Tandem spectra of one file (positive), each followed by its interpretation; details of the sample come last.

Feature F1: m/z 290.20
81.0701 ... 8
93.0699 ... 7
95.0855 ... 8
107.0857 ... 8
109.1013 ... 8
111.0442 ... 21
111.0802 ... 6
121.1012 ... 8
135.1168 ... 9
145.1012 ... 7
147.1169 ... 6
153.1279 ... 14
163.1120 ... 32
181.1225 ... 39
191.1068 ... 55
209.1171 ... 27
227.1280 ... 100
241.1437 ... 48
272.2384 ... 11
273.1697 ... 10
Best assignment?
Small ions: 153.1279 C10H17O+, 111.0802 C7H11O+, 109.1013 C8H13+, 95.0855 C7H11+, 81.0701 C6H9+. No confident formula. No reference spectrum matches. Eluted at 549 s.

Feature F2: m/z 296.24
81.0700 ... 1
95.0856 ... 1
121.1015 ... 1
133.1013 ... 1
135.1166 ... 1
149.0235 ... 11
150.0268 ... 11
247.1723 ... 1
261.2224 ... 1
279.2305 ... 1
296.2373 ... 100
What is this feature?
Small ions: 95.0856 C7H11+, 81.0700 C6H9+. No confident formula. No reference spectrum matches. Eluted at 551 s.

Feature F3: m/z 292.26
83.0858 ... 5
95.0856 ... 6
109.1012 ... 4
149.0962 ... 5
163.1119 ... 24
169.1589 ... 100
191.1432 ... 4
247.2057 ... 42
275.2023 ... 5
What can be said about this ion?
Small ions: 169.1589 C11H21O+. No confident formula. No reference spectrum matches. Eluted at 553 s.

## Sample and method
Source given for the study: environmental samples
Acquired on: Q Exactive
Setting: coral reef, Moorea
Material: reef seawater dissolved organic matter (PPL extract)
Extract: solid-phase extraction (PPL)
Project: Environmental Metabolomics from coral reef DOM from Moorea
